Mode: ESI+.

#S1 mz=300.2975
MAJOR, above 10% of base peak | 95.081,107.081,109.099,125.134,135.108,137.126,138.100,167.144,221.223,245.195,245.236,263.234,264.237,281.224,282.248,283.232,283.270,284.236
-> Mass differences fit NH3 to 283.270. Retention time: 409 s.

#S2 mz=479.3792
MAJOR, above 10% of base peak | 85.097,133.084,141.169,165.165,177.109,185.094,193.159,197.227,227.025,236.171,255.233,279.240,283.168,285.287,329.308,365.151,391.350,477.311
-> Unassigned. Retention time: 418 s.

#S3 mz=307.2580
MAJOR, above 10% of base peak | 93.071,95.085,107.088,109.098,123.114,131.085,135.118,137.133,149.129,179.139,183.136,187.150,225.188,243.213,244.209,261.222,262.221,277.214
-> By mass alone: 95.085 C7H11+. Retention time: 429 s.

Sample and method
Species: Homo sapiens
Acquired on: maXis
Preparation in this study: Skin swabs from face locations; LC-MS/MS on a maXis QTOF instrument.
Material: facial skin swab
Time: day 1, 0 hours after first use
Treatment: Colgate facial cleanser
Data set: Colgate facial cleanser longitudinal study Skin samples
Keywords: Facial cleanser, skin, temporal
Accession: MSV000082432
